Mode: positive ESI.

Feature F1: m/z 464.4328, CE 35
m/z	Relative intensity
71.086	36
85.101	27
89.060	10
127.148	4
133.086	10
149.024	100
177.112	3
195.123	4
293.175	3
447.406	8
The ion is C26H58NO5+. This scan alone may not settle the call. The spectrum may be mixed. RT 4.7 min.

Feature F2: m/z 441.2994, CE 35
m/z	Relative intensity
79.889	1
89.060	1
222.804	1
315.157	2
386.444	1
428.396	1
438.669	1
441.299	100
Best ion formula, uncertain: C26H42NaO4+. This scan alone may not settle the call. RT 4.7 min.

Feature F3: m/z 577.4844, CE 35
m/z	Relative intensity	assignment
73.028	15	C3H5O2+
79.054	21	C6H7+
81.070	40	C6H9+
83.086	24	C6H11+
85.101	7	C6H13+
87.044	9	C4H7O2+
89.060	57
91.054	12	C7H7+
93.070	23	C7H9+
95.086	29	C7H11+
97.101	15	C7H13+
105.070	9	C8H9+
107.086	16	C8H11+
109.101	21	C8H13+
111.081	10	C7H11O+
119.086	14	C9H11+
121.101	25	C9H13+
123.117	7	C9H15+
133.086	33
133.102	10
135.117	23	C10H15+
147.117	12	C11H15+
149.133	24	C11H17+
151.112	11	C10H15O+
159.117	10	C12H15+
161.133	10	C12H17+
165.128	15	C11H17O+
177.113	16
177.128	13	C12H17O+
185.132	7	C14H17+
195.138	10	C12H19O2+
259.206	17	C18H27O+
265.253	34	C18H33O+
277.217	100	C18H29O2+
295.227	52	C18H31O3+
459.385	12	C30H51O3+
The ion is C36H65O5+. This scan alone may not settle the call. (p = 0.96) The spectrum may be mixed. RT 4.7 min.

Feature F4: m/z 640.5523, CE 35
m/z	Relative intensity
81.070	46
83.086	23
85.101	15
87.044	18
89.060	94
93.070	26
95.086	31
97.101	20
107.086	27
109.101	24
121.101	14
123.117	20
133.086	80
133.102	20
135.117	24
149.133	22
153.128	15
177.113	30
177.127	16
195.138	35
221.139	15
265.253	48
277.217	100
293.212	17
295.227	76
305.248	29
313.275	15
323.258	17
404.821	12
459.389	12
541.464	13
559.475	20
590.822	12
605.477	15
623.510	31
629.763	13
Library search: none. No confident formula. Small ions: 153.128 C10H17O+, 149.133 C11H17+, 135.117 C10H15+, 123.117 C9H15+, 121.101 C9H13+, 109.101 C8H13+, 107.086 C8H11+, 97.101 C7H13+, 95.086 C7H11+, 93.070 C7H9+, 89.060 C4H9O2+, 87.044 C4H7O2+, 85.101 C6H13+, 83.086 C6H11+, 81.070 C6H9+. Often a marker: 89.060 (polyethylene glycol unit); isomers are possible. RT 4.7 min.

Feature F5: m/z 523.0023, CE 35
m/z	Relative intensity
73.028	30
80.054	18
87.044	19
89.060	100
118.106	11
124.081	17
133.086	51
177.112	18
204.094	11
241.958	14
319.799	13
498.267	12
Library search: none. No confident formula. Small ions: 89.060 C4H9O2+, 87.044 C4H7O2+, 73.028 C3H5O2+. Often a marker: 89.060 (polyethylene glycol unit); isomers are possible. RT 4.7 min.

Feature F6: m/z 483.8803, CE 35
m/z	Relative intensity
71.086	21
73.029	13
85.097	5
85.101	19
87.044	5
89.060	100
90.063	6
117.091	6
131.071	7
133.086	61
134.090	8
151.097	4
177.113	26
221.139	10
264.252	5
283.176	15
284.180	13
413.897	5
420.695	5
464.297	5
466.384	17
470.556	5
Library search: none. No confident formula. Small ions: 131.071 C6H11O3+, 117.091 C6H13O2+, 89.060 C4H9O2+, 85.101 C6H13+, 73.029 C3H5O2+, 71.086 C5H11+. Often a marker: 89.060 (polyethylene glycol unit); isomers are possible. The spectrum may be mixed. RT 4.7 min.

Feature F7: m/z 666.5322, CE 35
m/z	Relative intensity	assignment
81.070	18	C6H9+
87.044	19	C4H7O2+
89.060	36
90.063	8
93.070	11	C7H9+
95.086	14	C7H11+
109.101	10	C8H13+
129.900	7
133.086	31
177.113	24
186.998	7
189.129	8
199.125	10
272.220	6
275.200	10	C18H27O2+
284.123	7
293.212	100	C18H29O3+
337.274	15	C21H37O3+
339.290	38	C21H39O3+
350.050	6
354.226	7	C19H32NO5+
367.250	20
468.453	7
491.375	25	C30H51O5+
578.777	7
615.499	11
631.495	71	C39H67O6+
C39H72NO7+; most likely C39H68O7 as [M+NH4]+. No structure assigned. (p = 0.78) The spectrum may be mixed. RT 4.7 min.

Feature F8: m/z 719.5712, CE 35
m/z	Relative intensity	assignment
86.097	11	C5H12N+
89.060	3
104.107	2
125.001	6
133.087	3
184.075	100	C12H10NO+
C39H80N2O7P+; most likely C39H79N2O7P as [M+H]+. No structure assigned. (p = 0.89). RT 4.7 min.

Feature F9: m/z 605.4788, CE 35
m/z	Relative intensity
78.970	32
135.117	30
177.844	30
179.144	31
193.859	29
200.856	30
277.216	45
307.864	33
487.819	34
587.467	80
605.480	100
Best ion formula, uncertain: C37H65O6+. RT 4.7 min.

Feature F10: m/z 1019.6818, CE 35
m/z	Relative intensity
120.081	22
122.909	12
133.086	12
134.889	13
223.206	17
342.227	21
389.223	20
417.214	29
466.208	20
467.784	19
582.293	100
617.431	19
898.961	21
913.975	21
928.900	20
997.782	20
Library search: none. No confident formula. Small ions: 120.081 C8H10N+. Often a marker: 120.081 (phenylalanine immonium); isomers are possible. RT 4.7 min.

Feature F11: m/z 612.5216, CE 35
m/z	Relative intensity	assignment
79.054	7	C6H7+
81.070	20	C6H9+
83.086	12	C6H11+
89.060	18
93.070	13	C7H9+
95.086	20	C7H11+
97.101	11	C7H13+
107.086	9	C8H11+
109.101	31	C8H13+
111.080	7	C7H11O+
119.086	8	C9H11+
121.101	17	C9H13+
133.086	11
133.101	7
135.117	12	C10H15+
137.096	8	C9H13O+
147.117	9	C11H15+
149.133	10	C11H17+
155.107	28	C9H15O2+
161.133	6	C12H17+
165.128	7	C11H17O+
173.118	36	C9H17O3+
177.112	7
195.138	9	C12H19O2+
223.064	7
225.043	6
249.222	11	C17H29O+
259.206	9	C18H27O+
265.253	24	C18H33O+
277.217	100	C18H29O2+
295.227	78	C18H31O3+
299.062	14
355.071	11
405.374	6	C27H49O2+
541.462	8	C36H61O3+
559.474	8	C36H63O4+
C36H70NO6+; most likely C36H66O6 as [M+NH4]+. No structure assigned. (p = 0.86). RT 4.7 min.

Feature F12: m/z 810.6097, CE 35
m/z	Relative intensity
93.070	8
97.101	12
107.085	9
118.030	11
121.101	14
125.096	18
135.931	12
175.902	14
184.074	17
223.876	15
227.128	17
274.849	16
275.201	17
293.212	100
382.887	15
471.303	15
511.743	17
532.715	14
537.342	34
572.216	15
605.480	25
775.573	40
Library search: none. No confident formula. Precursor loses H2O + NH3 to 775.573. Small ions: 125.096 C8H13O+, 121.101 C9H13+, 107.085 C8H11+, 97.101 C7H13+, 93.070 C7H9+. RT 4.7 min.

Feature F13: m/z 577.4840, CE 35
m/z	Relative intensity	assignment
73.029	11	C3H5O2+
79.054	14	C6H7+
81.070	37	C6H9+
83.086	23	C6H11+
85.101	10	C6H13+
87.044	10	C4H7O2+
89.060	49
91.054	12	C7H7+
93.070	28	C7H9+
95.086	43	C7H11+
97.101	18	C7H13+
107.086	21	C8H11+
109.101	28	C8H13+
111.081	12	C7H11O+
119.086	13	C9H11+
121.101	34	C9H13+
125.096	13	C8H13O+
133.086	36
133.101	15
135.117	23	C10H15+
137.096	9	C9H13O+
147.117	16	C11H15+
149.133	11	C11H17+
151.112	9	C10H15O+
161.133	12	C12H17+
165.128	13	C11H17O+
173.117	11	C9H17O3+
177.112	13
177.127	12	C12H17O+
189.112	9	C9H17O4+
249.221	11	C17H29O+
259.206	13	C18H27O+
265.253	39	C18H33O+
277.217	100	C18H29O2+
295.227	50	C18H31O3+
459.384	11	C30H51O3+
The ion is C36H65O5+. This scan alone may not settle the call. (p = 0.96). RT 4.7 min.

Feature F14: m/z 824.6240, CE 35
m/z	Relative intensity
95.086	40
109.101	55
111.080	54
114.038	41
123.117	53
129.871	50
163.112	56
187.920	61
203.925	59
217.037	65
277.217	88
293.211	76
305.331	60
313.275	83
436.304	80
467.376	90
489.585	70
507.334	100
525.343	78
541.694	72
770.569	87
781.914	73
Best ion formula, uncertain: C45H87NNaO10+. This ion alone may not settle the call. RT 4.7 min.

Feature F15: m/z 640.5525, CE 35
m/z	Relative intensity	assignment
79.054	7	C6H7+
81.070	13	C6H9+
83.086	10	C6H11+
85.101	5	C6H13+
89.060	25
93.070	9	C7H9+
95.086	17	C7H11+
97.101	7	C7H13+
105.070	6	C8H9+
107.086	8	C8H11+
109.101	19	C8H13+
111.080	5	C7H11O+
121.101	9	C9H13+
133.086	17
135.117	10	C10H15+
147.117	9	C11H15+
149.133	8	C11H17+
155.107	8	C9H15O2+
159.117	8	C12H15+
161.133	7	C12H17+
163.112	5	C11H15O+
165.128	14	C11H17O+
173.117	25	C9H17O3+
175.148	8	C13H19+
177.113	6
177.128	6	C12H17O+
195.138	13	C12H19O2+
247.242	6	C18H31+
259.206	6	C18H27O+
265.253	20	C18H33O+
277.217	100	C18H29O2+
295.227	57	C18H31O3+
459.384	5
541.464	8
559.470	6	C36H63O4+
623.509	8
Best ion formula, uncertain: C38H74NO6+. (p = 0.50). RT 4.7 min.

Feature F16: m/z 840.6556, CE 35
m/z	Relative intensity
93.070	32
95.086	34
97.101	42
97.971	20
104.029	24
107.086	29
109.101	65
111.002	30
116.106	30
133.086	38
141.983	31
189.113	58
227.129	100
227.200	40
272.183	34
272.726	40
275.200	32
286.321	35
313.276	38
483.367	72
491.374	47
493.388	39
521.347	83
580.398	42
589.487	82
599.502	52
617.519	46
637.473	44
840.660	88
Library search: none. No confident formula. Small ions: 109.101 C8H13+, 107.086 C8H11+, 97.101 C7H13+, 95.086 C7H11+, 93.070 C7H9+. RT 4.7 min.

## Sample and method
Mass spectrometer: Obitrap ID-X Tribrid
Run details: run type: pooled QC; method: reversed-phase C18, positive ESI, lipidomics; material: Bone
Title: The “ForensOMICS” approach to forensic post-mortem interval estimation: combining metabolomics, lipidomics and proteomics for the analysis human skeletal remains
